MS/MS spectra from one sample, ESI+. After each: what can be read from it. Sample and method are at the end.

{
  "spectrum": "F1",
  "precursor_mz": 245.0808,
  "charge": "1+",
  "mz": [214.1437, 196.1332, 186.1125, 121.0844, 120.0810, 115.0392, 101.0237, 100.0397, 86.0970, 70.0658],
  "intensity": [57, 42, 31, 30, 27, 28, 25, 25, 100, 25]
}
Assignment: By mass alone: 101.0237 C4H5O3+, 100.0397 C4H6NO2+, 86.0970 C5H12N+. No formula scored well. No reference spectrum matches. RT = 546 s

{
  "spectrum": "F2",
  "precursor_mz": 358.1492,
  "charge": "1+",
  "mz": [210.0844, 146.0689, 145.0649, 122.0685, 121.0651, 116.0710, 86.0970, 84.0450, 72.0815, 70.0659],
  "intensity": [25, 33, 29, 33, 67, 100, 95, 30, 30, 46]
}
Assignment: By mass alone: 145.0649 C10H9O+, 121.0651 C8H9O+, 116.0710 C5H10NO2+, 86.0970 C5H12N+, 84.0450 C4H6NO+. Ranked ion formulas (unconfirmed): C16H24NO8+, score 0.25. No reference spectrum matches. RT = 557 s

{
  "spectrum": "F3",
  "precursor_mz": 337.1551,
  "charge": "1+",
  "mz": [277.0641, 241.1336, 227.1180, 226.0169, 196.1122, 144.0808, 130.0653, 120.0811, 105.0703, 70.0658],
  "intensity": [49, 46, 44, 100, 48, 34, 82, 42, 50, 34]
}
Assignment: Likely metal adduct ion. (p = 0.57). RT = 564 s

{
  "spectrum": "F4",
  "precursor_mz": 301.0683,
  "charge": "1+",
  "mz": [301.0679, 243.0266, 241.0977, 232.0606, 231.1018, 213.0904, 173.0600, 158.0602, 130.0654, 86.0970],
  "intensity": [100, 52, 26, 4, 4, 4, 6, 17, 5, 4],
  "label": ["C14H14NaO6+ precursor", "C11H8NaO5+", "", "", "", "", "C11H9O2+", "", "", ""]
}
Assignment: Tentatively Citreoisocoumarin, CC(=O)CC(O)Cc1cc2cc(O)cc(O)c2c(=O)o1 or a related isomer (C14H14O6, [M+Na]+). Another ion of the same compound would help confirm this. (p = 0.51). RT = 550 s

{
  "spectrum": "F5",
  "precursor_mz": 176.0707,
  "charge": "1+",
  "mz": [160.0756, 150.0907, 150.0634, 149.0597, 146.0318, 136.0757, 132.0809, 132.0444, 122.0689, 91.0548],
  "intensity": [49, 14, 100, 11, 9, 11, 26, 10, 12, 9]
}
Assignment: Ion formula C10H10NO2+; adduct and structure open. Some main peaks are unassigned, so the spectrum may be mixed. RT = 561 s

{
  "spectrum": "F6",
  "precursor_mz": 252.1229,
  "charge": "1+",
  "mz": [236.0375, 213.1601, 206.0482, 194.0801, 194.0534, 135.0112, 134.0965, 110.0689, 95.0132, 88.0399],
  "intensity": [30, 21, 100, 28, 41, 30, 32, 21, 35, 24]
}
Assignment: Best ion formula, uncertain: C13H18NO4+. Some main peaks are unassigned, so the spectrum may be mixed. RT = 543 s

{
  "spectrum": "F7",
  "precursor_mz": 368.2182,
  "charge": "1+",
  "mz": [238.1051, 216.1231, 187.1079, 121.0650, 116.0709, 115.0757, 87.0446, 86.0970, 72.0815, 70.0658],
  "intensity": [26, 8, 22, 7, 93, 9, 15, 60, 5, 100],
  "label": ["", "C10H18NO4+", "C8H15N2O3+", "C8H9O+", "C5H10NO2+", "C6H11O2+", "C4H7O2+", "C5H12N+", "C4H10N+", "C4H8N+"]
}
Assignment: Ion C18H30N3O5+, likely [M+H]+ of C18H29N3O5; structure open. (p = 0.77). RT = 549 s

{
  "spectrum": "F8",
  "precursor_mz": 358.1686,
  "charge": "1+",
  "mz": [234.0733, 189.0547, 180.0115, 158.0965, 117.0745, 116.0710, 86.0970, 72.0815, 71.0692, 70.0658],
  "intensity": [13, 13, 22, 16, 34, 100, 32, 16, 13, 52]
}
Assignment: By mass alone: 158.0965 C11H12N+, 116.0710 C5H10NO2+, 86.0970 C5H12N+. No formula scored well. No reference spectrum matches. RT = 563 s

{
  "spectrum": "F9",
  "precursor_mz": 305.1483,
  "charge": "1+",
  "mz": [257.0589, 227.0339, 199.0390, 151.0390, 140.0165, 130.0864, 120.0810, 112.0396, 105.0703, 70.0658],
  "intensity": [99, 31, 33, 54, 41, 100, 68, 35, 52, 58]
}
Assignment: By mass alone: 151.0390 C8H7O3+, 130.0864 C6H12NO2+, 120.0810 C8H10N+, 112.0396 C5H6NO2+, 105.0703 C8H9+. No formula scored well. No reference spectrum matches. RT = 564 s

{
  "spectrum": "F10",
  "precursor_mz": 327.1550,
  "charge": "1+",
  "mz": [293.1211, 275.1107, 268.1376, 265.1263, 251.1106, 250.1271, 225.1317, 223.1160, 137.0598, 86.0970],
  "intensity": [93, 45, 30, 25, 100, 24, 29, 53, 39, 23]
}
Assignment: By mass alone: 86.0970 C5H12N+. No formula scored well. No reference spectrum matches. RT = 558 s

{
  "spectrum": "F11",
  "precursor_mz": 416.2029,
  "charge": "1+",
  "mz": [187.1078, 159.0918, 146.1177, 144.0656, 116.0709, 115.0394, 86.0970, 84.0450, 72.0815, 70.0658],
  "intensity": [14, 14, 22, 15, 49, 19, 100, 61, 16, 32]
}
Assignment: Ranked ion formulas (unconfirmed): C18H30N3O8+, score 0.50. If right, neutral C18H29N3O8, [M+H]+. Under C18H30N3O8+: assigned ions: 187.1078 C8H15N2O3+, 159.0918 C10H11N2+, 146.1177 C7H16NO2+, 144.0656 C6H10NO3+, 116.0709 C5H10NO2+, 115.0394 C5H7O3+, 86.0970 C5H12N+, 84.0450 C4H6NO+, 72.0815 C4H10N+, 70.0658 C4H8N+. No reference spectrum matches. RT = 561 s

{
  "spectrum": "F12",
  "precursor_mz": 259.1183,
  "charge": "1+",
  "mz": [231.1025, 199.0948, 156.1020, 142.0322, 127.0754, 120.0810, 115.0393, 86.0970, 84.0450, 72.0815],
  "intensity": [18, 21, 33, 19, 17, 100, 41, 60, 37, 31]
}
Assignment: Precursor loses C5H8O4 to 127.0754. By mass alone: 156.1020 C8H14NO2+, 127.0754 C7H11O2+, 120.0810 C8H10N+, 115.0393 C5H7O3+, 86.0970 C5H12N+, 84.0450 C4H6NO+. No formula scored well. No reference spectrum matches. RT = 548 s

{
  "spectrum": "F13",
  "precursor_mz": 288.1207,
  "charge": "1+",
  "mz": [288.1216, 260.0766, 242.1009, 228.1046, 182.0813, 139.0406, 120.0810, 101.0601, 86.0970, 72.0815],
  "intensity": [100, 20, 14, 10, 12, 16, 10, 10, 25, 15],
  "label": ["C14H19NNaO4+ precursor", "", "", "", "C9H12NO3+", "C8H6NNa+•", "C8H10N+", "C5H9O2+", "C5H12N+", "C4H10N+"]
}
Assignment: Ion C14H19NNaO4+, likely [M+Na]+ of C14H19NO4; structure open. Likely class: Carboxylic acids and derivatives. Another ion of the same compound would help confirm this. (p = 0.89). RT = 552 s

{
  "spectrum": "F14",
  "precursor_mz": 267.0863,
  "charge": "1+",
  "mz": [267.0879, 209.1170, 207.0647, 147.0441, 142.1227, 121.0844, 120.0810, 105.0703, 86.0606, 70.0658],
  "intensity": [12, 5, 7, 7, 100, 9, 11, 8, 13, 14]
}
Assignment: By mass alone: 120.0810 C8H10N+, 105.0703 C8H9+, 86.0606 C4H8NO+. No formula scored well. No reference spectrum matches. RT = 545 s

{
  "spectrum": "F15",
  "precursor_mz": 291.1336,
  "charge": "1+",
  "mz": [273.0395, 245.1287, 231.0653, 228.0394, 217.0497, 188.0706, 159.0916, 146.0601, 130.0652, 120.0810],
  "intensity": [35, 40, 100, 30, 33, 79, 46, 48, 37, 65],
  "label": ["", "C14H17N2O2+", "C13H11O4+", "", "C12H9O4+", "C11H10NO2+", "C10H11N2+", "C9H8NO+", "C9H8N+", "C8H10N+"]
}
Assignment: Ion C15H19N2O4+, likely [M+H]+ of C15H18N2O4; structure open. (p = 0.75). RT = 561 s.
Candidates for C15H18N2O4 [M+H]+, with the chance of each: 3-(1H-indol-3-yl)-2-(3-methoxypropanoylamino)propanoic acid, COCCC(=O)NC(Cc1c[nH]c2ccccc12)C(=O)O, p=14%; other, p=86%

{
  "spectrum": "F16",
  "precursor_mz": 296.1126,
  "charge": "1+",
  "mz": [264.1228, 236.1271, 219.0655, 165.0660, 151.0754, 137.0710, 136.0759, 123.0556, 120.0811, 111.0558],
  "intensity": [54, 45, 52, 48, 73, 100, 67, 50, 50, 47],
  "label": ["", "", "C12H11O4+", "", "C9H11O2+", "", "C8H10NO+", "", "C8H10N+", ""]
}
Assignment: Ion C14H18NO6+, likely [M+H]+ of C14H17NO6; structure open. A better scan would help confirm this. (p = 0.86). RT = 550 s

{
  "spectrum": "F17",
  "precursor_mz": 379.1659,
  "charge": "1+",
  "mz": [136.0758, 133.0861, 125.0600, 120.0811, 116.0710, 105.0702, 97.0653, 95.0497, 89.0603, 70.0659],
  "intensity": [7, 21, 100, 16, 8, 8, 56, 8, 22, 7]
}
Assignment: By mass alone: 136.0758 C8H10NO+, 133.0861 C6H13O3+, 125.0600 C7H9O2+, 120.0811 C8H10N+, 116.0710 C5H10NO2+, 105.0702 C8H9+, 97.0653 C6H9O+, 95.0497 C6H7O+, 89.0603 C4H9O2+. No formula scored well. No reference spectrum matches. RT = 541 s

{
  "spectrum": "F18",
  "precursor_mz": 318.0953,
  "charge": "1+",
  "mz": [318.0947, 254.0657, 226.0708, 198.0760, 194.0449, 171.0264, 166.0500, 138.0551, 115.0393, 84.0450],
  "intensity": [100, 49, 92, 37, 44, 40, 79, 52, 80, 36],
  "label": ["C14H17NNaO6+ precursor", "C11H12NO6+", "C10H12NO5+", "C9H12NO4+", "C9H8NO4+", "C5H8NaO5+", "C8H8NO3+", "C7H8NO2+", "C5H7O3+", "C4H6NO+"]
}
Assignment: Best ion formula, uncertain: C14H17NNaO6+. Another ion of the same compound would help confirm this. (p = 0.73). RT = 556 s

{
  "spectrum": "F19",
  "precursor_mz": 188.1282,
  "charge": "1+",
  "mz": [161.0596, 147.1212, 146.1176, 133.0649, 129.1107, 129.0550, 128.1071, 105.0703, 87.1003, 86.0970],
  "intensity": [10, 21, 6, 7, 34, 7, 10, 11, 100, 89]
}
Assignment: Ion C9H18NO3+, likely [M+H]+ of C9H17NO3; structure open. Some main peaks are unassigned, so the spectrum may be mixed. RT = 554 s

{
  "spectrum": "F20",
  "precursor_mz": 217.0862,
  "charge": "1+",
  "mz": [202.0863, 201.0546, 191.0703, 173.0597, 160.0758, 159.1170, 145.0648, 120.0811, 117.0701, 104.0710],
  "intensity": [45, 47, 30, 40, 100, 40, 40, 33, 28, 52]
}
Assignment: By mass alone: 160.0758 C10H10NO+, 145.0648 C10H9O+, 117.0701 C9H9+. No formula scored well. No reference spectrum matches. RT = 541 s

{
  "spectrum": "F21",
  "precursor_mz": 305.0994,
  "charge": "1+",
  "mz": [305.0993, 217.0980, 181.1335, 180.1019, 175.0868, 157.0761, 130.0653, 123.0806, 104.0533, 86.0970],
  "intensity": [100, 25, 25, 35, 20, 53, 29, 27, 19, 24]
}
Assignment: By mass alone: 157.0761 C10H9N2+, 130.0653 C9H8N+, 123.0806 C8H11O+, 86.0970 C5H12N+. Ranked ion formulas (unconfirmed): C12H21N2O3S2+, score 0.10. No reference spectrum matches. RT = 555 s

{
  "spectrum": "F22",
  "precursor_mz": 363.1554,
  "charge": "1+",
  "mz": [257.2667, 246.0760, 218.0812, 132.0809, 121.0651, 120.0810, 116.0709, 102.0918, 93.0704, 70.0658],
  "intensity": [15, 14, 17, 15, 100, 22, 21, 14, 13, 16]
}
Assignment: Ranked ion formulas (unconfirmed): C18H23N2O6+, score 0.87. If right, neutral C18H22N2O6, [M+H]+. Under C18H23N2O6+: fragments: 246.0760 C13H12NO4+, 218.0812 C12H12NO3+, 132.0809 C9H10N+, 121.0651 C8H9O+, 120.0810 C8H10N+, 116.0709 C5H10NO2+, 102.0918 C5H12NO+, 93.0704 C7H9+, 70.0658 C4H8N+. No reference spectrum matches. RT = 565 s

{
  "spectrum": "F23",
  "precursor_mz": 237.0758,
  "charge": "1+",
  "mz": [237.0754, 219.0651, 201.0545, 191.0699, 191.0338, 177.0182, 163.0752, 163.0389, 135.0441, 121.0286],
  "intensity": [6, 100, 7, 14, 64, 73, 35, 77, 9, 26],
  "label": ["C12H13O5+ precursor", "C12H11O4+", "C12H9O3+", "C11H11O3+", "C10H7O4+", "C9H5O4+", "C10H11O2+", "C9H7O3+", "C8H7O2+", "C7H5O2+"]
}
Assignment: Tentatively Orthosporin, CC(O)Cc1cc2cc(O)cc(O)c2c(=O)o1 (C12H12O5, [M+H]+). (p = 0.67). RT = 558 s.
Candidates for C12H12O5 [M+H]+, with the chance of each: Orthosporin, CC(O)Cc1cc2cc(O)cc(O)c2c(=O)o1, p=67%; other, p=33%

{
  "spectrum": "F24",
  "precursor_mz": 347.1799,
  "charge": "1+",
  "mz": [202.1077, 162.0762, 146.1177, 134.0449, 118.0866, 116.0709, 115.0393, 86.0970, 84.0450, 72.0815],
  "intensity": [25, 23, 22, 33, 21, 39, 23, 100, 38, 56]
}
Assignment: By mass alone: 162.0762 C6H12NO4+, 146.1177 C7H16NO2+, 118.0866 C5H12NO2+, 116.0709 C5H10NO2+, 115.0393 C5H7O3+, 86.0970 C5H12N+, 84.0450 C4H6NO+. No formula scored well. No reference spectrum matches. RT = 545 s

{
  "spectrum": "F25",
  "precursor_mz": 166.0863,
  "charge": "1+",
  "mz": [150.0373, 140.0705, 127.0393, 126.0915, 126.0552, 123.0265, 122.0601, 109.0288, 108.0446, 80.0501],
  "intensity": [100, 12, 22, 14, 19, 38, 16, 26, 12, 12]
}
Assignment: Best ion formula, uncertain: C9H12NO2+. Some main peaks are unassigned, so the spectrum may be mixed. RT = 544 s

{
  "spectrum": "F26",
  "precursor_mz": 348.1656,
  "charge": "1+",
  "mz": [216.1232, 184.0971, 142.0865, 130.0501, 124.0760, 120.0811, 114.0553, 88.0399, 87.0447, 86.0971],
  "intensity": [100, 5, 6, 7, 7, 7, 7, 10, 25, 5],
  "label": ["C10H18NO4+", "C9H14NO3+", "C7H12NO2+", "C5H8NO3+", "C7H10NO+", "C8H10N+", "C5H8NO2+", "C3H6NO2+", "C4H7O2+", "C5H12N+"]
}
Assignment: Best ion formula, uncertain: C15H26NO8+. (p = 0.84). RT = 551 s

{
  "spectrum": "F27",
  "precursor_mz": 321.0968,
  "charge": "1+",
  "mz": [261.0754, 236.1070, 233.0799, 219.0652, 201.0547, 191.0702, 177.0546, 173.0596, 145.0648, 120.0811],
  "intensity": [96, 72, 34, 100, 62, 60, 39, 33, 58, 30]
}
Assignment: Precursor loses C2H4O2 to 261.0754, C6H8O6 to 145.0648. By mass alone: 145.0648 C10H9O+, 120.0811 C8H10N+. No formula scored well. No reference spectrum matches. RT = 566 s

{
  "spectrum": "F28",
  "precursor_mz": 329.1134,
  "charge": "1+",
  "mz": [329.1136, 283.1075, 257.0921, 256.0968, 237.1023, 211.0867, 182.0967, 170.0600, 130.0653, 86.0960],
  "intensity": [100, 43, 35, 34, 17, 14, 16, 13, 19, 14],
  "label": ["C17H17N2O5+ precursor", "", "C14H13N2O3+", "C15H14NO3+", "C15H13N2O+", "C13H11N2O+", "C13H12N+", "C11H8NO+", "C9H8N+", ""]
}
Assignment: Ion C17H17N2O5+, likely [M+H]+ of C17H16N2O5; structure open. (p = 0.85). RT = 544 s

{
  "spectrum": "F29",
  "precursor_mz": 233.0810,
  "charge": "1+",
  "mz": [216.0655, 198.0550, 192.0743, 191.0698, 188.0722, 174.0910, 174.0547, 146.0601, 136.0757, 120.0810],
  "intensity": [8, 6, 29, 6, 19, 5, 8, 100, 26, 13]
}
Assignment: Likely calcium adduct ion: CaC7H17N2O4+. (p = 0.60). RT = 555 s

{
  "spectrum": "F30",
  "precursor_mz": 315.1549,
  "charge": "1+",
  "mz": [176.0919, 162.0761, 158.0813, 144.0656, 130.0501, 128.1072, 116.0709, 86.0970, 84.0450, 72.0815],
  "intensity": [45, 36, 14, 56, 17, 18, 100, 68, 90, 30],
  "label": ["C7H14NO4+", "C6H12NO4+", "C7H12NO3+", "C6H10NO3+", "C5H8NO3+", "C7H14NO+", "C5H10NO2+", "C5H12N+", "C4H6NO+", "C4H10N+"]
}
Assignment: Best ion formula, uncertain: C14H23N2O6+. (p = 0.64). RT = 543 s

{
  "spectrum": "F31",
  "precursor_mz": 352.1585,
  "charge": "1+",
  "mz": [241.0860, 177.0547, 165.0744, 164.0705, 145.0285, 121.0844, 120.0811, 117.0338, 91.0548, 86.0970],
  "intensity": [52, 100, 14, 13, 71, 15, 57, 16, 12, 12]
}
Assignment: By mass alone: 120.0811 C8H10N+, 91.0548 C7H7+, 86.0970 C5H12N+. No formula scored well. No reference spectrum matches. RT = 562 s

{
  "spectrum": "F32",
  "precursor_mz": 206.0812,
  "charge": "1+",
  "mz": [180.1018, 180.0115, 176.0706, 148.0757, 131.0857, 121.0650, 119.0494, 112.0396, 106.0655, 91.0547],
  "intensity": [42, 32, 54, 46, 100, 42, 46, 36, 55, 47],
  "label": ["", "", "C10H10NO2+", "C9H10NO+", "C10H11+", "C8H9O+", "C8H7O+", "C5H6NO2+", "C7H8N+", "C7H7+"]
}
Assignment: Ion C11H12NO3+, likely [M+H]+ of C11H11NO3; structure open. (p = 0.82). RT = 546 s

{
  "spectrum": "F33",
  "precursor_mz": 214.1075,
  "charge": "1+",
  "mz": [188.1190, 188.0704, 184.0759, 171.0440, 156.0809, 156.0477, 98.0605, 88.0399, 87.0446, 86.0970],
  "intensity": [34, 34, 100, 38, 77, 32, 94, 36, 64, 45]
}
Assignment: By mass alone: 98.0605 C5H8NO+, 88.0399 C3H6NO2+, 87.0446 C4H7O2+, 86.0970 C5H12N+. No formula scored well. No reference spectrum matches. RT = 552 s

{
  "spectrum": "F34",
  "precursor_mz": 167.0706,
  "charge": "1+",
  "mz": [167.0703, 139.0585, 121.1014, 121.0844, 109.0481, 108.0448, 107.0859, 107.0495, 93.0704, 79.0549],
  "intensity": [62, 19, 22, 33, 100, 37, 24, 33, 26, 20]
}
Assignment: Ion C9H11O3+, likely [M+H]+ of C9H10O3; structure open. RT = 553 s

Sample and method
Source given for the study: Streptomyces
MS platform: Q Exactive
This injection: genotype: wild type; extract: methanol
Dataset: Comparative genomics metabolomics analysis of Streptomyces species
